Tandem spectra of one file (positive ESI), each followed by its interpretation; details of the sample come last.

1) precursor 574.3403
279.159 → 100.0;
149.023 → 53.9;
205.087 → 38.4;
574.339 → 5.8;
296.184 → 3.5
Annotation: Ranked ion formulas (unconfirmed): C32H48NO8+ (score 0.18, explains 100%). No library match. RT = 2.4 min

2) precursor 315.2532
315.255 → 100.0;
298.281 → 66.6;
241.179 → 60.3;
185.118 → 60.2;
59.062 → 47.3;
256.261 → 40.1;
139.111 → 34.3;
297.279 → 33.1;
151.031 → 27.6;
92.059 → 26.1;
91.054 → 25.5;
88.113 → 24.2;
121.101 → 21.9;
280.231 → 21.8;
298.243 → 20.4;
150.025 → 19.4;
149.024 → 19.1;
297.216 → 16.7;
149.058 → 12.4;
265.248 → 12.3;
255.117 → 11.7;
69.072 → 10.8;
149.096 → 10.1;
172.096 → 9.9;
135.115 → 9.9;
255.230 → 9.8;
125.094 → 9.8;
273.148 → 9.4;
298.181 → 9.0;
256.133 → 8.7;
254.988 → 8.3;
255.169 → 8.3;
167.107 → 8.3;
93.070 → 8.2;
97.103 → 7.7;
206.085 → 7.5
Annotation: The ion is C18H35O4+. RT = 2.4 min

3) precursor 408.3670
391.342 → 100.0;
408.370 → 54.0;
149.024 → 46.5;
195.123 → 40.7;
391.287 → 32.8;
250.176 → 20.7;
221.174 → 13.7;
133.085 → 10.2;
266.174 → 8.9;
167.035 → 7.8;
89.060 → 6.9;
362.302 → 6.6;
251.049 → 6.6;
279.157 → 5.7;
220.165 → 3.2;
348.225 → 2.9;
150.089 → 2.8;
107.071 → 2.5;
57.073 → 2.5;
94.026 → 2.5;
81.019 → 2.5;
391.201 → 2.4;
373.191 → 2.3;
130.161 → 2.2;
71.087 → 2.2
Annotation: [M+NH4]+ of C22H46O5; a weak lead is 2-[2-[2-(2-tetradecoxyethoxy)ethoxy]ethoxy]ethanol, CCCCCCCCCCCCCCOCCOCCOCCOCCO or something close to it. Class: Organooxygen compounds. Confidence 0.60. RT = 2.8 min.
Possible structures for C22H46O5 [M+NH4]+ (probability): 2-[2-[2-(2-tetradecoxyethoxy)ethoxy]ethoxy]ethanol, CCCCCCCCCCCCCCOCCOCCOCCOCCO (60%) | something else (40%)
Peaks: m/z 195.123 C8H19O5+ | m/z 221.174 C11H25O4+ | m/z 391.342 C22H47O5+ (loss of NH3) | m/z 408.370 C22H50NO5+ precursor

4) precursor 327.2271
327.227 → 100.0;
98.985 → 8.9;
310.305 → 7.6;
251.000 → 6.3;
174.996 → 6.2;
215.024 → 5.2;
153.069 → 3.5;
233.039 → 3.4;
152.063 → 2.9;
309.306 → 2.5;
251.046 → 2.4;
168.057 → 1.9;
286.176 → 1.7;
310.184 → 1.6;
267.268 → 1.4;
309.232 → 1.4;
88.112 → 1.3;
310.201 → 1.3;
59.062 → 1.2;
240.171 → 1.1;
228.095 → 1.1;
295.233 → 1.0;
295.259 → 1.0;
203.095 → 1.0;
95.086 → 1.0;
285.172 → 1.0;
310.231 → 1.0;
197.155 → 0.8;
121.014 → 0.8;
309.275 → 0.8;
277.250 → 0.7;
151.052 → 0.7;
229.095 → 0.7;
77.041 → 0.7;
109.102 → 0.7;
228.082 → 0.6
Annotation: Neutral losses: NH3 to 310.201. By mass alone: 109.102 C8H13+, 95.086 C7H11+, 88.112 C5H14N+. No formula scored well. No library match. RT = 2.5 min

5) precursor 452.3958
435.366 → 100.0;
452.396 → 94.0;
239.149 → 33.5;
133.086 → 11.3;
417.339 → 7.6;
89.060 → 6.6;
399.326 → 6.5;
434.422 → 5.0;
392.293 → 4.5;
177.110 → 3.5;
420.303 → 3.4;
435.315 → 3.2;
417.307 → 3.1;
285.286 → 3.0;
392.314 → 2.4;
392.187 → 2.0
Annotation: [M+NH4]+ of C24H50O6; a weak lead is CCCCCCCCCCCCCCOCCOCCOCCOCCOCCO or something close to it. A better scan would help confirm this. Confidence 0.59. RT = 2.7 min.
Possible structures for C24H50O6 [M+NH4]+ (probability): CCCCCCCCCCCCCCOCCOCCOCCOCCOCCO (59%) | something else (41%)
Peaks: m/z 239.149 C10H23O6+ | m/z 435.366 C24H51O6+ (loss of NH3) | m/z 452.396 C24H54NO6+ precursor

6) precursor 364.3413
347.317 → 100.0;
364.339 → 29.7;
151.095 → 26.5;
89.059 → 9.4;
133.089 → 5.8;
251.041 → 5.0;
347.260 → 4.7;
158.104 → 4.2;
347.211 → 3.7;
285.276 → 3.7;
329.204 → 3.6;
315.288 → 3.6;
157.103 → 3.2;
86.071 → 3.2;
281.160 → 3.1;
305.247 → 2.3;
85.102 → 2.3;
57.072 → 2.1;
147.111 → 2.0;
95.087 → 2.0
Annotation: [M+NH4]+ of C20H42O4; a weak lead is 2-[2-(2-tetradecoxyethoxy)ethoxy]ethanol, CCCCCCCCCCCCCCOCCOCCOCCO or something close to it. Class: Organooxygen compounds. A better scan would help confirm this. Confidence 0.64. RT = 2.7 min.
Possible structures for C20H42O4 [M+NH4]+ (probability): 2-[2-(2-tetradecoxyethoxy)ethoxy]ethanol, CCCCCCCCCCCCCCOCCOCCOCCO (64%) | something else (36%)
Peaks: m/z 347.317 C20H43O4+ (loss of NH3) | m/z 364.339 C20H46NO4+ precursor

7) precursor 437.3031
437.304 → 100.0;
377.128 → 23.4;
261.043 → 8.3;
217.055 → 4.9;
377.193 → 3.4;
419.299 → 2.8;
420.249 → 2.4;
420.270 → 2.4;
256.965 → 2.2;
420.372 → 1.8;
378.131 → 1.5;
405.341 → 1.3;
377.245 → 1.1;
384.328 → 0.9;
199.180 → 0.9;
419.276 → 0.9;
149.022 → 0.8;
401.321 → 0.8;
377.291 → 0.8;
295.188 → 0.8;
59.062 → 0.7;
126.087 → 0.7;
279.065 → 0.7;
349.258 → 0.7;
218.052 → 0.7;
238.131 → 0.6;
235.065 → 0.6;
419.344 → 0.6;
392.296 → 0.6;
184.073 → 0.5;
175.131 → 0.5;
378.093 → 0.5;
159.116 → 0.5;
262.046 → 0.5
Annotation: Ion formula probably C27H42NaO3+. Another ion of the same compound would help confirm this. RT = 2.8 min

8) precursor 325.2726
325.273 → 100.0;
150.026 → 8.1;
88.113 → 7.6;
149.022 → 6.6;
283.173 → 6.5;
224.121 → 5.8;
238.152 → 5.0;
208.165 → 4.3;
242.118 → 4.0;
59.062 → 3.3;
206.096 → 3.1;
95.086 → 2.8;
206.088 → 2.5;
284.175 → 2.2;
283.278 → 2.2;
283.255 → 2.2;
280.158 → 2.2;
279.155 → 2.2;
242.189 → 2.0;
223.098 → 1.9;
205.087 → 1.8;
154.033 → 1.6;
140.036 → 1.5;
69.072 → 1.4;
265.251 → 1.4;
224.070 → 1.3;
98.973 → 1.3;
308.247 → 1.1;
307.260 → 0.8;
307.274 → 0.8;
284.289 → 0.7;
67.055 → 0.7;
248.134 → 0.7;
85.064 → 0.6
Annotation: Ion formula probably C18H38NaO3+. Another ion of the same compound would help confirm this. RT = 2.8 min

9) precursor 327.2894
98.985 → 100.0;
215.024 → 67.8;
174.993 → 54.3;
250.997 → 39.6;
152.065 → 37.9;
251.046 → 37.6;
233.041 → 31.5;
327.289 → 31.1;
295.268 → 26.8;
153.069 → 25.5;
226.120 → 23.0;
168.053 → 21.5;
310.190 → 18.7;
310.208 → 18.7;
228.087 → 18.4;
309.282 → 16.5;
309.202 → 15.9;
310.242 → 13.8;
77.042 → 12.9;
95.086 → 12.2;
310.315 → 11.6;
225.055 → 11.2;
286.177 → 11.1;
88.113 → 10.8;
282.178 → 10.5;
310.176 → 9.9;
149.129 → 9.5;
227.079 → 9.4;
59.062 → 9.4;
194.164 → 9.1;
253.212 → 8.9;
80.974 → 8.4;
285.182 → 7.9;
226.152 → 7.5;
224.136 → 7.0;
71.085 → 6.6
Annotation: By mass alone: 95.086 C7H11+, 88.113 C5H14N+, 71.085 C5H11+. No formula scored well. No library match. RT = 2.7 min

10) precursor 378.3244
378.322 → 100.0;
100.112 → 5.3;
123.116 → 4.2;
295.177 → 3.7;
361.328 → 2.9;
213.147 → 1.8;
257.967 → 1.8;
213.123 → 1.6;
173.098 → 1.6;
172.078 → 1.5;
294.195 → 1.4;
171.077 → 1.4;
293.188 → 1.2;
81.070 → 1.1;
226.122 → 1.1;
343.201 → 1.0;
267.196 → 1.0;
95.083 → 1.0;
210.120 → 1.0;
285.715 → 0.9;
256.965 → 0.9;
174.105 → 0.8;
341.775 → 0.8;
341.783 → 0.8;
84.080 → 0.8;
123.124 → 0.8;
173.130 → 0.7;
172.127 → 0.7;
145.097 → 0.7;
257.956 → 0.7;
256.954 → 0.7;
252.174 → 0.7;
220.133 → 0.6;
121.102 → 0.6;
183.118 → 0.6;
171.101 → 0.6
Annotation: By mass alone: 121.102 C9H13+, 100.112 C6H14N+, 84.080 C5H10N+, 81.070 C6H9+. No formula scored well. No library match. RT = 2.8 min

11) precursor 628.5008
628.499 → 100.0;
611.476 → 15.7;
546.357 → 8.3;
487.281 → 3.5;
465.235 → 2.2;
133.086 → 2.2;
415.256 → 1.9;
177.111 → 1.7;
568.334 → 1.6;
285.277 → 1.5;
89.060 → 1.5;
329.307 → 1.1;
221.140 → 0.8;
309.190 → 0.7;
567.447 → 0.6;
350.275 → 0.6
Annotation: [M+NH4]+ of C32H66O10; a weak lead is CCCCCCCCCCCCCCOCCOCCOCCOCCOCCOCCOCCOCCOCCO or something close to it. Class: Organooxygen compounds. Confidence 0.52. RT = 2.4 min.
Possible structures for C32H66O10 [M+NH4]+ (probability): CCCCCCCCCCCCCCOCCOCCOCCOCCOCCOCCOCCOCCOCCO (52%) | something else (48%)
Peaks: m/z 89.060 C4H9O2+ | m/z 133.086 C6H13O3+ | m/z 221.140 C10H21O5+ | m/z 285.277 C18H37O2+ | m/z 309.190 C14H29O7+ | m/z 415.256 C18H39O10+ | m/z 611.476 C32H67O10+ (loss of NH3) | m/z 628.499 C32H70NO10+ precursor

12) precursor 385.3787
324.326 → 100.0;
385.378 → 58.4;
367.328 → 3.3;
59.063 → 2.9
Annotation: Ion formula probably C23H49N2O2+. Confidence 0.69. RT = 2.6 min.
Peaks: m/z 324.326 C21H42NO+ (loss of C2H7NO) | m/z 385.378 C23H49N2O2+ precursor

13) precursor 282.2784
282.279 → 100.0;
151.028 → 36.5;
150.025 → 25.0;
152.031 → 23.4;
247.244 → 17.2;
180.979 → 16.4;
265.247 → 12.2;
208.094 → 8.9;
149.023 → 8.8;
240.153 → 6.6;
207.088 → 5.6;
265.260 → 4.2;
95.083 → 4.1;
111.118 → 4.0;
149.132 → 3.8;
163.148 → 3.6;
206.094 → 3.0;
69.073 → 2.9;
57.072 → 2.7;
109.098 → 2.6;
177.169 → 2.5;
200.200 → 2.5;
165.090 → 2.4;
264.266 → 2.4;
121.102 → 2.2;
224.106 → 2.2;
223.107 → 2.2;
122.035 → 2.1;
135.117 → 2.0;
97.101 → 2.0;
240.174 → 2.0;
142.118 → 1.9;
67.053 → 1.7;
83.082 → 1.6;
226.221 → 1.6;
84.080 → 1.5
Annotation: Ion formula probably C18H36NO+. A better scan would help confirm this. RT = 2.7 min

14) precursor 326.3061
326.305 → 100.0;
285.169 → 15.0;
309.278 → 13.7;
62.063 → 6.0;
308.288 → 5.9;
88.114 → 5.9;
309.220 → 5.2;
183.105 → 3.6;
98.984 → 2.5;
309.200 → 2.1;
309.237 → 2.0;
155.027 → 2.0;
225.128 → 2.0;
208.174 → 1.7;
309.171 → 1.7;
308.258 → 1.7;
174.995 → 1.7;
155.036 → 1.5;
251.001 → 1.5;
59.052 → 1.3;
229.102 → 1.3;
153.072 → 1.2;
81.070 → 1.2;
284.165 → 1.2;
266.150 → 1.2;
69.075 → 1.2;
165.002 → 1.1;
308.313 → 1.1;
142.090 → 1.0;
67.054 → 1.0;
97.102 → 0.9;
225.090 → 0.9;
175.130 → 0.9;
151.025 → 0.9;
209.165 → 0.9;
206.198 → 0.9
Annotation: The ion is C20H40NO2+. RT = 2.5 min

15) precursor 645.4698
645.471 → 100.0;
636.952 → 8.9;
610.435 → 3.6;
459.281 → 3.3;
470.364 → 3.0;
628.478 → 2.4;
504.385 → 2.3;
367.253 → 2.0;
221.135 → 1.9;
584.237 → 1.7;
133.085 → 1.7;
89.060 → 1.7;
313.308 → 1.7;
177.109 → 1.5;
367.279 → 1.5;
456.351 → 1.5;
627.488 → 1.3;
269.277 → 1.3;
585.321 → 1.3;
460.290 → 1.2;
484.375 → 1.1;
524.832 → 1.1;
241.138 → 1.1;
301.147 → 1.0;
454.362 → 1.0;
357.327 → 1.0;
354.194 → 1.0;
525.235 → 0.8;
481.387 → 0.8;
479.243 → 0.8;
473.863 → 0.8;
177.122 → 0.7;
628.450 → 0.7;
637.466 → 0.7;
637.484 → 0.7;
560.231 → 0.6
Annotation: Neutral losses: H2O + NH3 to 610.435. By mass alone: 89.060 C4H9O2+. No formula scored well. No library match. RT = 2.6 min

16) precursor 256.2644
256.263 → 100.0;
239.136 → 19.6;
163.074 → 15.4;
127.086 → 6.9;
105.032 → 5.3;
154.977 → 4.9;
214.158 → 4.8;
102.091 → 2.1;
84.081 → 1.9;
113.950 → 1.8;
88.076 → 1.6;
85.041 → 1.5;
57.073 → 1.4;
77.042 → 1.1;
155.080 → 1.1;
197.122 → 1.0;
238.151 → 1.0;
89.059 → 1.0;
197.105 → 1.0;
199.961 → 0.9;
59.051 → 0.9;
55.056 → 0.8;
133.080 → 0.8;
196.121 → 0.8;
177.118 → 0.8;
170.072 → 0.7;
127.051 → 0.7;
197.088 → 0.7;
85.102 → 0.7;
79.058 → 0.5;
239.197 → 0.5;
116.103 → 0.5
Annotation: Ion formula probably C16H34NO+. Possibly formed in the source. RT = 2.4 min

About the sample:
Organism or sample type: Mus musculus
Material: macrophages
Treatment: BSA (control)
Genotype: wild type
Method: QTOF positive mode
Data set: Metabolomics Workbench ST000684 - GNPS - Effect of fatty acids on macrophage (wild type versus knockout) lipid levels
